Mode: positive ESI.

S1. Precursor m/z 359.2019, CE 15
112.086:292 114.067:233[C4H8N3O+] 115.086:195[C5H11N2O+] 116.071:407[C5H10NO2+] 122.977:52 129.942:69 130.063:77 130.098:197[C5H12N3O+] 140.933:62 150.809:54 152.002:53 158.093:976[C6H12N3O2+] 167.957:73 168.062:54[C3H10N3O5+ (loss of C11H17N3)] 175.118:816 176.122:114 181.006:52 184.112:80 185.105:54 186.121:138 187.105:60 192.076:65[C9H10N3O2+ (loss of C5H17N3O3)] 211.970:60 212.103:70[C9H14N3O3+ (loss of C5H13N3O2)] 223.018:56 223.178:57[C8H23N4O3+ (loss of C6H4N2O2)] 229.129:262[C9H17N4O3+ (loss of C5H10N2O2)] 237.015:53 241.079:56 246.155:108 258.977:92 259.995:80 312.151:58 317.181:70[C13H25N4O5+ (loss of CH2N2)] 333.047:54 359.202:999[precursor]
Result: C14H27N6O5+; most likely C14H26N6O5 as [M+H]+. No structure assigned. Elutes at 2.0 min.

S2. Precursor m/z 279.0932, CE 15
104.105:45 104.109:21 113.949:29 114.948:36 116.949:26 116.964:34 117.956:39 122.956:27 126.945:21 128.058:65 128.063:38 129.073:55 141.070:27 154.081:30 170.025:21 171.036:46 173.052:127 176.971:20 183.033:39 201.047:999[C12H10OP+ (loss of C6H6)] 202.048:101 202.055:41 203.056:27 215.114:22 219.058:21 221.020:126 240.979:30 256.946:28 264.857:23 269.799:21 279.093:468[precursor]
Result: Tentatively Triphenylphosphine oxide, O=P(c1ccccc1)(c1ccccc1)c1ccccc1 (C18H15OP, [M+H]+). Likely class: Benzene and substituted derivatives. A better scan would help confirm this. Elutes at 2.5 min.
Candidates for C18H15OP [M+H]+, with the chance of each: Triphenylphosphine oxide, O=P(c1ccccc1)(c1ccccc1)c1ccccc1, p=0.67 | not listed, p=0.33

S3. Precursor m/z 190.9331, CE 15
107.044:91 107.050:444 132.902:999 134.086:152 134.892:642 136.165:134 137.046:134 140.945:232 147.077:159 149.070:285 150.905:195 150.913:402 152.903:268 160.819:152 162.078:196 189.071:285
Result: No annotation. Elutes at 4.0 min.

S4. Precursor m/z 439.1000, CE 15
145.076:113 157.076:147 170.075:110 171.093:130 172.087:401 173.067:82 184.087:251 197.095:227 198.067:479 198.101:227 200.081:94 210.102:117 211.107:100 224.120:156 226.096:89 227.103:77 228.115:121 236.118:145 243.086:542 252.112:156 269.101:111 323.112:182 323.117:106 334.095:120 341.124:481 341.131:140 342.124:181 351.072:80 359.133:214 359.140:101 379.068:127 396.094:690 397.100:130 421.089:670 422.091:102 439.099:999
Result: Losses from the precursor: H3PO4 to 341.124. Small ions: 172.087 C10H10N3+, 157.076 C10H9N2+, 145.076 C9H9N2+. Elutes at 4.5 min.

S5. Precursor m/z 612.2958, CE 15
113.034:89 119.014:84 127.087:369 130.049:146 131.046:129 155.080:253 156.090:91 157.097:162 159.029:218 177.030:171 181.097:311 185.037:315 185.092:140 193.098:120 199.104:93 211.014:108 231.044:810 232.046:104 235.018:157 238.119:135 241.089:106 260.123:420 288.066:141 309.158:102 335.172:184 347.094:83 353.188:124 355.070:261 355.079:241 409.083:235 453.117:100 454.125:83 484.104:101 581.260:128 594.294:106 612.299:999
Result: Small ions: 130.049 C5H8NO3+, 127.087 C6H11N2O+. Elutes at 3.5 min.

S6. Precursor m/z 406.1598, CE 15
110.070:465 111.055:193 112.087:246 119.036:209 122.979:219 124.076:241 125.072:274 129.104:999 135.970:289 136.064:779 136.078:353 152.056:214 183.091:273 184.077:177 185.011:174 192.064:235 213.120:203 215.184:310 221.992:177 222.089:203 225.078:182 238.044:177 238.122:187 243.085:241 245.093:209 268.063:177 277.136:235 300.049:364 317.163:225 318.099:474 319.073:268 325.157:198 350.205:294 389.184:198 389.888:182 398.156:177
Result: Small ions: 124.076 C7H10NO+, 119.036 C5H3N4+, 112.087 C5H10N3+, 111.055 C5H7N2O+. Elutes at 4.3 min.

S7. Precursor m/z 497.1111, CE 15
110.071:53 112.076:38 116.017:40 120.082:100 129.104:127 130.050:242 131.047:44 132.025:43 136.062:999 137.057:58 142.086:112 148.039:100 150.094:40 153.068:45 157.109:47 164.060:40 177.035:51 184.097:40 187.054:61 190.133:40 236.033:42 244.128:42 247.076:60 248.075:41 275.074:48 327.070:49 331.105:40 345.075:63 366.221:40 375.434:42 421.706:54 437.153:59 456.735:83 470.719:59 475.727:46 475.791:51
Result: Small ions: 136.062 C5H6N5+, 130.050 C5H8NO3+. Commonly read as 136.062 (protonated adenine), though other structures fit. The spectrum may be mixed. Elutes at 4.9 min.

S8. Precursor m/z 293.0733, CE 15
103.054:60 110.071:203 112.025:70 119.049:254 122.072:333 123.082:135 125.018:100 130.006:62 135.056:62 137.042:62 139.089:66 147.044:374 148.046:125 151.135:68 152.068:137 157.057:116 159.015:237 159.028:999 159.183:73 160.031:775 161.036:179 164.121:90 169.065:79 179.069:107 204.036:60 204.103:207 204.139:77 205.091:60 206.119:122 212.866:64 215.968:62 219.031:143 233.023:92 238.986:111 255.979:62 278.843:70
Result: Small ions: 103.054 C8H7+. Elutes at 3.0 min.

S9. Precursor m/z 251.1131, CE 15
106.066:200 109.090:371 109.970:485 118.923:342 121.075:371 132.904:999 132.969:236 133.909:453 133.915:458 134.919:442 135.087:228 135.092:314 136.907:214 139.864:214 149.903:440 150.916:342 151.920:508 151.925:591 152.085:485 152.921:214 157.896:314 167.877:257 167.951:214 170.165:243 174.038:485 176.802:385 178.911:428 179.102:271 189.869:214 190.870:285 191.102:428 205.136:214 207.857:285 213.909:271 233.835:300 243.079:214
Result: Small ions: 135.092 C8H11N2+, 106.066 C7H8N+. The spectrum may be mixed. Elutes at 0.6 min.

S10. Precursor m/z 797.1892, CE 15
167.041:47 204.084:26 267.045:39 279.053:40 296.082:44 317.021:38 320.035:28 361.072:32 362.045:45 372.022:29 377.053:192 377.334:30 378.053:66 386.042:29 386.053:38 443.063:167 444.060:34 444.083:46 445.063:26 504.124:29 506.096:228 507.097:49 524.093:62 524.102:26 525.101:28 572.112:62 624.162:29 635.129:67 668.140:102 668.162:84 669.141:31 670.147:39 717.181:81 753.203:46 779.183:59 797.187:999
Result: Losses from the precursor: H2O to 779.183, CO2 to 753.203. Elutes at 2.5 min.

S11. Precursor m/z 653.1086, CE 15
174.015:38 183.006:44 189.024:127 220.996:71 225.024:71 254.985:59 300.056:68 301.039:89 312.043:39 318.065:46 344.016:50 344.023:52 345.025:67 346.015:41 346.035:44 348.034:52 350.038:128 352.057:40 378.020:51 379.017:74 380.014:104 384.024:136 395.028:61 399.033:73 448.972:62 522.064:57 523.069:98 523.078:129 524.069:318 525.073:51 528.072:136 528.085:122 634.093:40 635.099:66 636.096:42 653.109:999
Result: Losses from the precursor: C5H7NO3 to 524.069. Elutes at 1.9 min.

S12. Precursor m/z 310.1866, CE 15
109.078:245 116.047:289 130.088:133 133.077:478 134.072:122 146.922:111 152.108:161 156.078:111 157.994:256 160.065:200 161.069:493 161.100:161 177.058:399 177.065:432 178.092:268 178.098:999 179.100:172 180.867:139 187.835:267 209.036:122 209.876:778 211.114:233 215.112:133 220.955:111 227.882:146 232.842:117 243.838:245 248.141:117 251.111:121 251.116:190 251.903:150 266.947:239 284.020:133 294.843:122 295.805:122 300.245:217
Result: Small ions: 133.077 C8H9N2+. Elutes at 0.6 min.

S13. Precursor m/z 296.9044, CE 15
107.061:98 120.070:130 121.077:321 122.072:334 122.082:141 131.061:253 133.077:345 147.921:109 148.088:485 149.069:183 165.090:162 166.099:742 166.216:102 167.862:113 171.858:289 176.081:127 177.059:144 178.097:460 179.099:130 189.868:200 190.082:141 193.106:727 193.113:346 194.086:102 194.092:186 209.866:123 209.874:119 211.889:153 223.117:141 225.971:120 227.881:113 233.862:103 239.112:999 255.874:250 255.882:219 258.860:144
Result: Losses from the precursor: C5H7NO3 to 167.862. Elutes at 0.6 min.

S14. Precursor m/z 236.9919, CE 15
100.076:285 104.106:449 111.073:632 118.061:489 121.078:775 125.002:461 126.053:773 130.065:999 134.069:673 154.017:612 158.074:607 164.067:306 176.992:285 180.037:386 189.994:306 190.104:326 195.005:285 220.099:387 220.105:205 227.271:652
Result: No annotation. Elutes at 0.8 min.

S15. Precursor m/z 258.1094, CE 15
104.107:626[C5H14NO+ (loss of C3H7O5P)] 105.109:40 125.000:999[C2H6O4P+ (loss of C6H15NO2)] 147.115:26 157.094:20 166.063:205[C5H13NO3P+ (loss of C3H8O3)] 168.067:24 184.075:240 185.076:45 216.122:22 233.771:21
Result: Ion formula probably C8H21NO6P+. A better scan would help confirm this. Elutes at 1.0 min.

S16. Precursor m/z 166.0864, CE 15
103.055:534[C8H7+ (loss of CH5NO2)] 104.056:27 104.060:32 119.049:48[C8H7O+ (loss of CH5NO)] 119.072:72 120.081:999[C8H10N+ (loss of CH2O2)] 121.082:24 121.087:54
Result: Likely Phenylalanine, NC(Cc1ccccc1)C(=O)O or a close isomer (C9H11NO2, [M+H]+). Likely class: Carboxylic acids and derivatives. Elutes at 1.5 min.
Candidates for C9H11NO2 [M+H]+, with the chance of each: Phenylalanine, NC(Cc1ccccc1)C(=O)O, p=0.46 | not listed, p=0.54

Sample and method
Instrument: Waters SYNAPT G2-S
